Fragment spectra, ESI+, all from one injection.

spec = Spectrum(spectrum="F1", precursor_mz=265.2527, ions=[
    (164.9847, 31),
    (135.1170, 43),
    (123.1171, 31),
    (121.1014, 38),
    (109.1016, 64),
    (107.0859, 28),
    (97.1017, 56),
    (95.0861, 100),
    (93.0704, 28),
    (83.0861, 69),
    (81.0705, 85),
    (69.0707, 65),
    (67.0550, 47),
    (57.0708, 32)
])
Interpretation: Low-mass fragments fit 135.1170 C10H15+, 123.1171 C9H15+, 121.1014 C9H13+, 109.1016 C8H13+, 107.0859 C8H11+, 97.1017 C7H13+, 95.0861 C7H11+, 93.0704 C7H9+, 83.0861 C6H11+, 81.0705 C6H9+, 69.0707 C5H9+, 67.0550 C5H7+. RT 2120 s.

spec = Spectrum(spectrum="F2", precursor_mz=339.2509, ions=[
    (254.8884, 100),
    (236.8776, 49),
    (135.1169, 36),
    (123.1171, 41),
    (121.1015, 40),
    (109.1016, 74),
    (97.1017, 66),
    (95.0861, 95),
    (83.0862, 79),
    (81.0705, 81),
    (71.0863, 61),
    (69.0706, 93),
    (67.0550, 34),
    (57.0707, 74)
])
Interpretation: Low-mass fragments fit 135.1169 C10H15+, 123.1171 C9H15+, 121.1015 C9H13+, 109.1016 C8H13+, 97.1017 C7H13+, 95.0861 C7H11+, 83.0862 C6H11+, 81.0705 C6H9+, 71.0863 C5H11+, 69.0706 C5H9+, 67.0550 C5H7+, 57.0707 C4H9+. RT 2113 s.

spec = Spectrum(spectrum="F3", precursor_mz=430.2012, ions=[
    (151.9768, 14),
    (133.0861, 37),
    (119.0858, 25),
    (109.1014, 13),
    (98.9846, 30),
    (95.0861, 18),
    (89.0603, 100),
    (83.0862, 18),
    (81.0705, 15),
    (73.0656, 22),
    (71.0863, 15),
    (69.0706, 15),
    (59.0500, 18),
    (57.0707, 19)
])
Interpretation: Low-mass fragments fit 119.0858 C9H11+, 109.1014 C8H13+, 95.0861 C7H11+, 89.0603 C4H9O2+, 83.0862 C6H11+, 81.0705 C6H9+, 73.0656 C4H9O+, 71.0863 C5H11+, 69.0706 C5H9+, 59.0500 C3H7O+. Commonly read as 89.0603 (polyethylene glycol unit), though other structures fit. RT 2116 s.

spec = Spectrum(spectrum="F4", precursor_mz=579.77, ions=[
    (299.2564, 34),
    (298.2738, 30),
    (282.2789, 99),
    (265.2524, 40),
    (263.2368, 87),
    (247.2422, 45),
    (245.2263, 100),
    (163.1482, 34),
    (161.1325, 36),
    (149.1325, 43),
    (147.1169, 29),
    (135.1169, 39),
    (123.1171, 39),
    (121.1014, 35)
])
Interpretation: Low-mass fragments fit 147.1169 C11H15+, 135.1169 C10H15+, 123.1171 C9H15+, 121.1014 C9H13+. RT 2105 s.

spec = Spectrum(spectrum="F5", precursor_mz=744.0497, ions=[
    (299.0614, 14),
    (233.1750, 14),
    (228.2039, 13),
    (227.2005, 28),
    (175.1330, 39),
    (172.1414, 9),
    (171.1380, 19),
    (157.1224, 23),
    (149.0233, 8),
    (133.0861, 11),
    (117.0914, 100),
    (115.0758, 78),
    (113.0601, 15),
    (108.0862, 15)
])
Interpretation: Low-mass fragments fit 117.0914 C6H13O2+, 115.0758 C6H11O2+, 113.0601 C6H9O2+. RT 2123 s.

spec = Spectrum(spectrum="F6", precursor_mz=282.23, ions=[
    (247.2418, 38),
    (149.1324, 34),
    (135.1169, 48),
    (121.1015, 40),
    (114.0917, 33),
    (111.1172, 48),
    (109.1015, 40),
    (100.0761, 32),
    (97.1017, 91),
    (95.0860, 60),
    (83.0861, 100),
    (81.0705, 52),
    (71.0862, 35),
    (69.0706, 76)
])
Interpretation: Low-mass fragments fit 81.0705 C6H9+, 71.0862 C5H11+, 69.0706 C5H9+. RT 2105 s.

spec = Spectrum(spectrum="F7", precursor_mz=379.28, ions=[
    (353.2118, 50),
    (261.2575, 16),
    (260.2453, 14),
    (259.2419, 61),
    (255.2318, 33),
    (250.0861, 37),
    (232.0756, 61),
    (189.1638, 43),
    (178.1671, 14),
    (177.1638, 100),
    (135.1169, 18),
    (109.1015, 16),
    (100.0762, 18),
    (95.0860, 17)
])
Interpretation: Low-mass fragments fit 135.1169 C10H15+, 109.1015 C8H13+, 100.0762 C5H10NO+, 95.0860 C7H11+. RT 2122 s.

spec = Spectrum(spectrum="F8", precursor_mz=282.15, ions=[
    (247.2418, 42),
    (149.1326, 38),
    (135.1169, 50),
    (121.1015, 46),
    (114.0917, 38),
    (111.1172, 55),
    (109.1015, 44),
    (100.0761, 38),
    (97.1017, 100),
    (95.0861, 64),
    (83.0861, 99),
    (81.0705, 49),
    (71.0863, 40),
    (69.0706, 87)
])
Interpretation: Low-mass fragments fit 149.1326 C11H17+, 135.1169 C10H15+, 121.1015 C9H13+, 114.0917 C6H12NO+, 111.1172 C8H15+, 109.1015 C8H13+, 100.0761 C5H10NO+, 97.1017 C7H13+, 95.0861 C7H11+, 83.0861 C6H11+, 81.0705 C6H9+, 71.0863 C5H11+, 69.0706 C5H9+. RT 2121 s.

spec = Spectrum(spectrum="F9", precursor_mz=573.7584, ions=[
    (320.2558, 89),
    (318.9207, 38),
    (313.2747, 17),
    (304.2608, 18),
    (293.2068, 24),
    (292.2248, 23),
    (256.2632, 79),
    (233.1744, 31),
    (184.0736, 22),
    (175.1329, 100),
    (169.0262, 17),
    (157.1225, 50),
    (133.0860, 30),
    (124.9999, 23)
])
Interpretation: Unknown. RT 2125 s.

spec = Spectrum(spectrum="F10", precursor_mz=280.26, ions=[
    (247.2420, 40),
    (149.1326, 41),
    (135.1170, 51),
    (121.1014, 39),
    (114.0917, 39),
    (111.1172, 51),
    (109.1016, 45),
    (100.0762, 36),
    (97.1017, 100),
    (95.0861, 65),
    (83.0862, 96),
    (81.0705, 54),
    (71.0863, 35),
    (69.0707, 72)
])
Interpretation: Low-mass fragments fit 71.0863 C5H11+, 69.0707 C5H9+. RT 2121 s.

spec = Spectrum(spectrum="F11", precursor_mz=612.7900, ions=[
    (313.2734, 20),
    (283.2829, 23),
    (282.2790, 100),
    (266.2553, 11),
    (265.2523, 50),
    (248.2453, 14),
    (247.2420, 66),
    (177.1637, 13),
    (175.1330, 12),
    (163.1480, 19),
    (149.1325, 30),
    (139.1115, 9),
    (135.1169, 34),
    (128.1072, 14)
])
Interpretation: Low-mass fragments fit 135.1169 C10H15+, 128.1072 C7H14NO+. RT 2123 s.

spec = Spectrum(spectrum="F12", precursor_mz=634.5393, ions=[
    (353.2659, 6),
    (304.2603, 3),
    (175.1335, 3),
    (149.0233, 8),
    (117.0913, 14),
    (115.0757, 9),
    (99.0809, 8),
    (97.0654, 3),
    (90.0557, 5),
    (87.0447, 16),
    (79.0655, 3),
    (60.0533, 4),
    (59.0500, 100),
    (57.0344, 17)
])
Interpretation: Low-mass fragments fit 117.0913 C6H13O2+, 115.0757 C6H11O2+, 99.0809 C6H11O+, 90.0557 C3H8NO2+, 87.0447 C4H7O2+, 59.0500 C3H7O+. RT 2118 s.

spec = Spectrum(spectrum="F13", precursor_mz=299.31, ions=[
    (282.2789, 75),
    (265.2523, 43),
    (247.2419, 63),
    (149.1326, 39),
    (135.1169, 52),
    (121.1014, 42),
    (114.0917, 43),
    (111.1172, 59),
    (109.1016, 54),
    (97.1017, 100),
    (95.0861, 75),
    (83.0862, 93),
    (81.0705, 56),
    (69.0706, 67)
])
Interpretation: Low-mass fragments fit 97.1017 C7H13+, 95.0861 C7H11+, 83.0862 C6H11+, 81.0705 C6H9+, 69.0706 C5H9+. RT 2126 s.

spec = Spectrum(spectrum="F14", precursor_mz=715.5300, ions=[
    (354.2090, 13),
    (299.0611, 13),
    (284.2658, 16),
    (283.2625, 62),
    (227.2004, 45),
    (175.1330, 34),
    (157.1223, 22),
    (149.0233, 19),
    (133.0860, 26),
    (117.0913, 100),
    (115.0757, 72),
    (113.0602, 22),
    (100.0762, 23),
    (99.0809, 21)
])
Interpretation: Low-mass fragments fit 117.0913 C6H13O2+, 115.0757 C6H11O2+, 113.0602 C6H9O2+, 100.0762 C5H10NO+, 99.0809 C6H11O+. RT 2110 s.

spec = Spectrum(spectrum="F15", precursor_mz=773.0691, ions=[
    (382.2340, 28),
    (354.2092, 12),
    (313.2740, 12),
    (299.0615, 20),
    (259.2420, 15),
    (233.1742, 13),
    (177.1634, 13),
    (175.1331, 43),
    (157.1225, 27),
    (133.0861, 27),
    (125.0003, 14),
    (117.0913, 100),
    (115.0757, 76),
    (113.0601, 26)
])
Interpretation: Low-mass fragments fit 117.0913 C6H13O2+, 115.0757 C6H11O2+, 113.0601 C6H9O2+. RT 2116 s.

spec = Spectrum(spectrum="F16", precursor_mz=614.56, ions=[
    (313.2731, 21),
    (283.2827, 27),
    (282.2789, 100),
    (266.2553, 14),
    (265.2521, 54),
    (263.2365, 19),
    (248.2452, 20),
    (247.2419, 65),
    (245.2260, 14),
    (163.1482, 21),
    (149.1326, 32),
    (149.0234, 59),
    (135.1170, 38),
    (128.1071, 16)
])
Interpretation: Low-mass fragments fit 149.1326 C11H17+, 135.1170 C10H15+. RT 2123 s.

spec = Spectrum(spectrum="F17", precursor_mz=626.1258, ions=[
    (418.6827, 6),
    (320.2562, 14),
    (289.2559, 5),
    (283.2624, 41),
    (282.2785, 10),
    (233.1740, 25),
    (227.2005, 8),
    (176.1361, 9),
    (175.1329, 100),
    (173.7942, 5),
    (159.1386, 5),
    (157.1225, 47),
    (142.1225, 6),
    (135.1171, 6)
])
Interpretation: Low-mass fragments fit 159.1386 C9H19O2+, 135.1171 C10H15+. RT 2111 s.

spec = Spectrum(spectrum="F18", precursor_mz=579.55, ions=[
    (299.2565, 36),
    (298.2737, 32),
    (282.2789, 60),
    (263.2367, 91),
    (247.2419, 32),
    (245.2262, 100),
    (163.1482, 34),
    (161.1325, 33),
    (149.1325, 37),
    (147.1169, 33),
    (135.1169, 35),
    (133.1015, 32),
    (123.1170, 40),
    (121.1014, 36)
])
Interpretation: Low-mass fragments fit 149.1325 C11H17+, 135.1169 C10H15+, 123.1170 C9H15+, 121.1014 C9H13+. RT 2120 s.

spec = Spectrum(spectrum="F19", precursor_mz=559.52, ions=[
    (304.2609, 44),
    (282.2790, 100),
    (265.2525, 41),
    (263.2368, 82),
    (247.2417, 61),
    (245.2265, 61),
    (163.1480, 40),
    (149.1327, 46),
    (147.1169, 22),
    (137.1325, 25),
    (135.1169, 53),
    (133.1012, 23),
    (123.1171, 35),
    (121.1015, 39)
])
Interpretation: Low-mass fragments fit 149.1327 C11H17+, 137.1325 C10H17+, 135.1169 C10H15+, 123.1171 C9H15+, 121.1015 C9H13+. RT 2123 s.

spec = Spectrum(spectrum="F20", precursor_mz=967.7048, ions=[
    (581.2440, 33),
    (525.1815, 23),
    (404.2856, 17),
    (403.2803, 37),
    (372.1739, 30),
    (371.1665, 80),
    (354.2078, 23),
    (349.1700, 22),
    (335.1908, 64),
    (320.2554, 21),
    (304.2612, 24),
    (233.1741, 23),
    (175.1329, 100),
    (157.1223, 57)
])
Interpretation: Unknown. RT 2112 s.

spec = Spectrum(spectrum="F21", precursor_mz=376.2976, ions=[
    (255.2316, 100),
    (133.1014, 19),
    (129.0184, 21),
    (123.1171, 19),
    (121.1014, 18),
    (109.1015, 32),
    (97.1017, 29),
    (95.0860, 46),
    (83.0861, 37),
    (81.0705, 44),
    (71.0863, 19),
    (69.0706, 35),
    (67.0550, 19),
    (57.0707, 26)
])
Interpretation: Low-mass fragments fit 123.1171 C9H15+, 121.1014 C9H13+, 109.1015 C8H13+, 97.1017 C7H13+, 95.0860 C7H11+, 83.0861 C6H11+, 81.0705 C6H9+, 71.0863 C5H11+, 69.0706 C5H9+, 67.0550 C5H7+, 57.0707 C4H9+. RT 2124 s.

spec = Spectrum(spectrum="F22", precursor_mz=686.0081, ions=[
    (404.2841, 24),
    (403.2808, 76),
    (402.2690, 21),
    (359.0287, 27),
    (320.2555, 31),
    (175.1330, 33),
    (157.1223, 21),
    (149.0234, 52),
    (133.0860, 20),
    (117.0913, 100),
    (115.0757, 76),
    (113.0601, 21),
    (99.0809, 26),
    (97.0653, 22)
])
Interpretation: Low-mass fragments fit 117.0913 C6H13O2+, 115.0757 C6H11O2+, 113.0601 C6H9O2+, 99.0809 C6H11O+, 97.0653 C6H9O+. RT 2111 s.

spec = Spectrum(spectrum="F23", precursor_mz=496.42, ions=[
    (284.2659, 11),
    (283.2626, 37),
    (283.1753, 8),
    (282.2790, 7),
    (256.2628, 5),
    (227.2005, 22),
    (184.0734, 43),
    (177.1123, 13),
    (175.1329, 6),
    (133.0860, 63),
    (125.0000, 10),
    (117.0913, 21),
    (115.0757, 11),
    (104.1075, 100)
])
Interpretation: Low-mass fragments fit 117.0913 C6H13O2+, 115.0757 C6H11O2+, 104.1075 C5H14NO+. Commonly read as 104.1075 (choline), though other structures fit. RT 2123 s.

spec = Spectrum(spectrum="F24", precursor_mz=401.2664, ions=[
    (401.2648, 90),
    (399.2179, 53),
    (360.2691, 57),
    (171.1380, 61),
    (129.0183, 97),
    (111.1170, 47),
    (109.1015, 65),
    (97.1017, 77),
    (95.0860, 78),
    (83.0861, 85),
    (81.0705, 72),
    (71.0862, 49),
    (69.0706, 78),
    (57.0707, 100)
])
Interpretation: Low-mass fragments fit 111.1170 C8H15+, 109.1015 C8H13+, 97.1017 C7H13+, 95.0860 C7H11+, 83.0861 C6H11+, 81.0705 C6H9+, 71.0862 C5H11+, 69.0706 C5H9+, 57.0707 C4H9+. RT 2105 s.

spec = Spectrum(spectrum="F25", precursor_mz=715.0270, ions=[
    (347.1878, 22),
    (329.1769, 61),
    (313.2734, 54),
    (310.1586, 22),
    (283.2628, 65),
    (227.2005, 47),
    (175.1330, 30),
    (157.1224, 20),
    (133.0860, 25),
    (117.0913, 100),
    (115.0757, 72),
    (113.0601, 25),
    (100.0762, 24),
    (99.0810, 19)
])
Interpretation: Low-mass fragments fit 117.0913 C6H13O2+, 115.0757 C6H11O2+, 113.0601 C6H9O2+, 100.0762 C5H10NO+, 99.0810 C6H11O+. RT 2121 s.

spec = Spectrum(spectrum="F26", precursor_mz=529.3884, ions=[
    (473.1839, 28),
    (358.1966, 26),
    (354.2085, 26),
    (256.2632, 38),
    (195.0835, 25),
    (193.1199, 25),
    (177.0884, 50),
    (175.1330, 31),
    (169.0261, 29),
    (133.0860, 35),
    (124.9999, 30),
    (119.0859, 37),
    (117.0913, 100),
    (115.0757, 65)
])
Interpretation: Low-mass fragments fit 119.0859 C9H11+, 117.0913 C6H13O2+, 115.0757 C6H11O2+. RT 2106 s.

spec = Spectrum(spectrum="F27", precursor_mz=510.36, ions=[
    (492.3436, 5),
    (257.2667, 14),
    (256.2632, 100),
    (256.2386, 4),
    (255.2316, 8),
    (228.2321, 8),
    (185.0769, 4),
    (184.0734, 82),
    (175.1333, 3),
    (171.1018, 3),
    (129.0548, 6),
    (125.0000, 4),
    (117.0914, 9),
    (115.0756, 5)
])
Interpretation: Low-mass fragments fit 129.0548 C6H9O3+, 117.0914 C6H13O2+, 115.0756 C6H11O2+. RT 2107 s.

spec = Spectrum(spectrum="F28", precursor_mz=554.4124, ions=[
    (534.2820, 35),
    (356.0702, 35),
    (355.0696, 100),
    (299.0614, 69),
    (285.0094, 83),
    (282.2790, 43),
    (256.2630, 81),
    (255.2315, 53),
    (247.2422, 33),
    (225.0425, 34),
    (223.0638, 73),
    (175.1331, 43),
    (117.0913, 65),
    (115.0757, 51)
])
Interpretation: Low-mass fragments fit 117.0913 C6H13O2+, 115.0757 C6H11O2+. RT 2105 s.

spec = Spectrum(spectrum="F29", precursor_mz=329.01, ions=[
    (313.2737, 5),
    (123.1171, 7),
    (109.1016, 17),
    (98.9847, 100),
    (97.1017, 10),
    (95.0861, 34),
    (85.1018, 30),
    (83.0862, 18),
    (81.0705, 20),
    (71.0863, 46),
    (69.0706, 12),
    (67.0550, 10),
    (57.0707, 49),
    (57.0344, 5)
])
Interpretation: Low-mass fragments fit 123.1171 C9H15+, 109.1016 C8H13+, 97.1017 C7H13+, 95.0861 C7H11+, 85.1018 C6H13+, 83.0862 C6H11+, 81.0705 C6H9+, 71.0863 C5H11+, 69.0706 C5H9+, 67.0550 C5H7+. RT 2123 s.

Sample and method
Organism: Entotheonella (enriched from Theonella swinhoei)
Instrument: Q Exactive
Data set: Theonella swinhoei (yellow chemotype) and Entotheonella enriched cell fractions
